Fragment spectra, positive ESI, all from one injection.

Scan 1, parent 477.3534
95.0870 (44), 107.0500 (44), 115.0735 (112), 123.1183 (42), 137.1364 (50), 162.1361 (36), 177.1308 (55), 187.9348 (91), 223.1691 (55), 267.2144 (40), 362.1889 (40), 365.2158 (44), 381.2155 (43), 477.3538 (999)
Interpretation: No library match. No confident formula. By mass alone: 107.0500 C7H7O+. Observed at 8.3 min.

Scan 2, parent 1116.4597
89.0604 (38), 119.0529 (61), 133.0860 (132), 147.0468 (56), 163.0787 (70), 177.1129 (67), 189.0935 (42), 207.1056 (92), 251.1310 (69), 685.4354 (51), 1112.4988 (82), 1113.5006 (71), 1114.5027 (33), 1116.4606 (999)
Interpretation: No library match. No confident formula. By mass alone: 89.0604 C4H9O2+. Observed at 8.3 min.

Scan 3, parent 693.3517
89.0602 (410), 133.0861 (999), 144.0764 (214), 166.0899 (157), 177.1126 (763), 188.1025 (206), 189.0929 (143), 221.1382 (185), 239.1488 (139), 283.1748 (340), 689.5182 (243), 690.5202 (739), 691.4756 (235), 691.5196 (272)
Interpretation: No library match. No confident formula. By mass alone: 144.0764 C5H10N3O2+, 89.0602 C4H9O2+. Observed at 8.4 min.

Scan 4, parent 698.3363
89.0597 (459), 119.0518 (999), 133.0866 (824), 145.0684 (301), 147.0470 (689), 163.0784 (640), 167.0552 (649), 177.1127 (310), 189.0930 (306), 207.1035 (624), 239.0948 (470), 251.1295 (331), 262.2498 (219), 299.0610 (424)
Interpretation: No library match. No confident formula. By mass alone: 89.0597 C4H9O2+. Observed at 8.7 min.

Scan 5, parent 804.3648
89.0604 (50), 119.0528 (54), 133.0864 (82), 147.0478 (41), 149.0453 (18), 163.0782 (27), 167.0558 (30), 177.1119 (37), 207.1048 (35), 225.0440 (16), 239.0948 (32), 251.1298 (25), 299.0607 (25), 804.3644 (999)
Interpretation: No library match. No confident formula. By mass alone: 89.0604 C4H9O2+. Observed at 9.0 min.

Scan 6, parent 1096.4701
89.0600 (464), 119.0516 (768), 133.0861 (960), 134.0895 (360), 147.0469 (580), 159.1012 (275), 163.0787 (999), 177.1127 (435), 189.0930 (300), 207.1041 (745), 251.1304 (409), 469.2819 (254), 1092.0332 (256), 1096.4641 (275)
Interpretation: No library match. No confident formula. By mass alone: 89.0600 C4H9O2+. Observed at 8.8 min.

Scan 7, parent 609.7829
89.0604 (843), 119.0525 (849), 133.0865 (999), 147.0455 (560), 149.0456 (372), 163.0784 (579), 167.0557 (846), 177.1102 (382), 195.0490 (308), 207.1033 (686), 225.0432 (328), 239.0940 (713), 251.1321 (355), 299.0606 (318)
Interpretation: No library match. No confident formula. By mass alone: 89.0604 C4H9O2+. Observed at 8.7 min.

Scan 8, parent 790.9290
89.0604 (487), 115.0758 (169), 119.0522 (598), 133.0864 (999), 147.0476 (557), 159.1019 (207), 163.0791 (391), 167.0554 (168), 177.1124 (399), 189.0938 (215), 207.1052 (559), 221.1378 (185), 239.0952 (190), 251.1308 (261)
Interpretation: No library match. No confident formula. By mass alone: 115.0758 C6H11O2+, 89.0604 C4H9O2+. Observed at 8.1 min.

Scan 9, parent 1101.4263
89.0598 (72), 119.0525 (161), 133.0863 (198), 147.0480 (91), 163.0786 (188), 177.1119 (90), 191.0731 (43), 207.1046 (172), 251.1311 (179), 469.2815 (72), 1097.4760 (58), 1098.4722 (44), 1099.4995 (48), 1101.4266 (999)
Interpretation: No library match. No confident formula. By mass alone: 89.0598 C4H9O2+. Observed at 8.8 min.

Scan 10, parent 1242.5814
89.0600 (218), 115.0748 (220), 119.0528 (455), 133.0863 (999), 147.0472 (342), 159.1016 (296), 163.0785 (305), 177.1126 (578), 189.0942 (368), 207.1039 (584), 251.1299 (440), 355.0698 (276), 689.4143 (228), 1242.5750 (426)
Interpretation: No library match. No confident formula. By mass alone: 89.0600 C4H9O2+. Observed at 8.3 min.

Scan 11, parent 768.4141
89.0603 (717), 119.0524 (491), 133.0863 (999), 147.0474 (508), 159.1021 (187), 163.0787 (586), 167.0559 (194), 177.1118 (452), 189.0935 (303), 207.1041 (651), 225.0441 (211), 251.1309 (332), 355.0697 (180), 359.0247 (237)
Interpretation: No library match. No confident formula. By mass alone: 159.1021 C8H15O3+, 89.0603 C4H9O2+. Observed at 8.1 min.

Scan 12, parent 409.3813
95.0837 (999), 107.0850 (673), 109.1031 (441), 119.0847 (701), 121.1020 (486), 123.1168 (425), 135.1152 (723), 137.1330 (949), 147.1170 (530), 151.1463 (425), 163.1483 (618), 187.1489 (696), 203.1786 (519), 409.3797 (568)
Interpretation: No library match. No confident formula. By mass alone: 163.1483 C12H19+, 147.1170 C11H15+, 137.1330 C10H17+, 123.1168 C9H15+, 121.1020 C9H13+, 107.0850 C8H11+. Observed at 9.0 min.

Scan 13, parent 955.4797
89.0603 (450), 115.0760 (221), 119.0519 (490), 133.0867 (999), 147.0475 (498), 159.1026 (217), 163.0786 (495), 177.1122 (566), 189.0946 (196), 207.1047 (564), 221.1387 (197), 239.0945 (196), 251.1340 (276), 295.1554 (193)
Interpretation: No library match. No confident formula. By mass alone: 159.1026 C8H15O3+, 115.0760 C6H11O2+, 89.0603 C4H9O2+. Observed at 8.9 min.

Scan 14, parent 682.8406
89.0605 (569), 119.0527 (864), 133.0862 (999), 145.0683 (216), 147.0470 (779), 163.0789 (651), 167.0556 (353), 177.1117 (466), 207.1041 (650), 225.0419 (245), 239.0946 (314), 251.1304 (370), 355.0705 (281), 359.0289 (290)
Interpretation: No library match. No confident formula. By mass alone: 89.0605 C4H9O2+. Observed at 8.2 min.

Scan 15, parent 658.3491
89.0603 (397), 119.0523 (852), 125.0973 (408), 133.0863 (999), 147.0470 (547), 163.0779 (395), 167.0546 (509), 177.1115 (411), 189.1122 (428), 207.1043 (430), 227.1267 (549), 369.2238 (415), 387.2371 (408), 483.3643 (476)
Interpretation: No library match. No confident formula. By mass alone: 89.0603 C4H9O2+. Observed at 8.2 min.

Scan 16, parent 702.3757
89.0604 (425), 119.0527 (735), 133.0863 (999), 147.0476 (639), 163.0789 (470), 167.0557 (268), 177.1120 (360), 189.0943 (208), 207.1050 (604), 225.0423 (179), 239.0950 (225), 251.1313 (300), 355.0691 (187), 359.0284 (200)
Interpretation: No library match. No confident formula. By mass alone: 89.0604 C4H9O2+. Observed at 8.1 min.

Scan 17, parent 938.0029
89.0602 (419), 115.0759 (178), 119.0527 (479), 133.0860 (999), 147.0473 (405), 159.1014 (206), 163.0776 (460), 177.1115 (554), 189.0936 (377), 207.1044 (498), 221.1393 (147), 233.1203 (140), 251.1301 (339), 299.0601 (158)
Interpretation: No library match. No confident formula. By mass alone: 115.0759 C6H11O2+, 89.0602 C4H9O2+. Observed at 8.5 min.

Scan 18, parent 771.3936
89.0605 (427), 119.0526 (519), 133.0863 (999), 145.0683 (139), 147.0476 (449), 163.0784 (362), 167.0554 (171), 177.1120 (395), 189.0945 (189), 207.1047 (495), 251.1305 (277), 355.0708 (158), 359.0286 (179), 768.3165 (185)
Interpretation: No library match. No confident formula. By mass alone: 89.0605 C4H9O2+. Observed at 8.1 min.

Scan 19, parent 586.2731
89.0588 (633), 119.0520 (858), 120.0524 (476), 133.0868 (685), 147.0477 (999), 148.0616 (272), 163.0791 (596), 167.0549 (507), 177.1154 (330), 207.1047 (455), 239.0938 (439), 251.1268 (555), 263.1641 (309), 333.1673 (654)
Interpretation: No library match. No confident formula. By mass alone: 89.0588 C4H9O2+. Observed at 8.2 min.

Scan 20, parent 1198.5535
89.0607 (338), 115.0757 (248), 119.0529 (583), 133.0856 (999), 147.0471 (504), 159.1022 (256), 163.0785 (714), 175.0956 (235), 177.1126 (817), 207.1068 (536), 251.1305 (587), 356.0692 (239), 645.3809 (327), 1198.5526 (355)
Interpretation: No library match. No confident formula. By mass alone: 159.1022 C8H15O3+, 115.0757 C6H11O2+, 89.0607 C4H9O2+. Observed at 8.3 min.

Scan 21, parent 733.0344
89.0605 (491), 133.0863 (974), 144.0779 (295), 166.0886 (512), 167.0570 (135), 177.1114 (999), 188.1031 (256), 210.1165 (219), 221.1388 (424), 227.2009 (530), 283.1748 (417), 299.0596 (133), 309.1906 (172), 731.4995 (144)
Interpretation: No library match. No confident formula. By mass alone: 89.0605 C4H9O2+. Observed at 8.8 min.

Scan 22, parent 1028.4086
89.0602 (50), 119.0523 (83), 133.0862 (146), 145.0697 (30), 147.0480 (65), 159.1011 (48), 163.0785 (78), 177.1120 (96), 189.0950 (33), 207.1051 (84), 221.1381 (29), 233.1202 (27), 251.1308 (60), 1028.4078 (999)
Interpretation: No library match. No confident formula. By mass alone: 89.0602 C4H9O2+. Observed at 8.4 min.

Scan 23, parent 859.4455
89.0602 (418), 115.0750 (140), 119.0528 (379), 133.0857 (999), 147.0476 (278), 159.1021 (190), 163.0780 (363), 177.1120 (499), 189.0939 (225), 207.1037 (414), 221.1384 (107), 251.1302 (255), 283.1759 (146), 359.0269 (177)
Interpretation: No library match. No confident formula. By mass alone: 159.1021 C8H15O3+, 89.0602 C4H9O2+. Observed at 8.0 min.

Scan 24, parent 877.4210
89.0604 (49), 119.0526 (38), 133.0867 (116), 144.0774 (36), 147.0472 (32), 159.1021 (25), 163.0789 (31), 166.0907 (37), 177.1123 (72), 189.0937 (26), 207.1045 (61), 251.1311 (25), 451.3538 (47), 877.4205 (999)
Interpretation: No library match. No confident formula. By mass alone: 159.1021 C8H15O3+, 89.0604 C4H9O2+. Observed at 8.5 min.

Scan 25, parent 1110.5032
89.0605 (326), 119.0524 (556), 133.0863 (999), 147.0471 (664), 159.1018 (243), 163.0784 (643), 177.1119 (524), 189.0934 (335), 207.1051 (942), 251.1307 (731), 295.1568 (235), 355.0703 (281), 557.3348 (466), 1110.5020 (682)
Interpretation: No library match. No confident formula. By mass alone: 89.0605 C4H9O2+. Observed at 8.3 min.

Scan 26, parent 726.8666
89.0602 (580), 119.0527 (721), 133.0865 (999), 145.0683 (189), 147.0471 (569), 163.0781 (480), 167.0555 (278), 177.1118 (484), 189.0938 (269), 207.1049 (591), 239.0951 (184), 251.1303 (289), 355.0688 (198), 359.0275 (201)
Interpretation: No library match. No confident formula. By mass alone: 89.0602 C4H9O2+. Observed at 8.1 min.

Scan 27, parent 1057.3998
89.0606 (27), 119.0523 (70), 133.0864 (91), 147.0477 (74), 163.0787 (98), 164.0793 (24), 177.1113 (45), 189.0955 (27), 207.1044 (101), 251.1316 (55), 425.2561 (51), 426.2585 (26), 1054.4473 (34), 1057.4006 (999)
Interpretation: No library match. No confident formula. By mass alone: 89.0606 C4H9O2+. Observed at 8.8 min.

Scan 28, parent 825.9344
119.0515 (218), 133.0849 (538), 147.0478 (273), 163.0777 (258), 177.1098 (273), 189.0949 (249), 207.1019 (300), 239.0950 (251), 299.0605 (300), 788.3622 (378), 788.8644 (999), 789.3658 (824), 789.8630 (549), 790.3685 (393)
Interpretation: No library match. No confident formula. Observed at 8.6 min.

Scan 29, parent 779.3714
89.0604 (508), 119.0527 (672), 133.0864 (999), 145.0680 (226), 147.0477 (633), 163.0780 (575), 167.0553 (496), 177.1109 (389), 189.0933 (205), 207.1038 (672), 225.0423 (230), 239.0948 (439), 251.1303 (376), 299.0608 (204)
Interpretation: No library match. No confident formula. By mass alone: 89.0604 C4H9O2+. Observed at 9.1 min.

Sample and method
Source: Homo sapiens
Mass spectrometer: maXis
Method: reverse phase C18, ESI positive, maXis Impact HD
Side: Right
Material: hand skin swab
Treatment: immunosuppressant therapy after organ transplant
Extract: methanol 100%
Clinical group: transplant recipients, chronic illness
Time: clinic visit
Project: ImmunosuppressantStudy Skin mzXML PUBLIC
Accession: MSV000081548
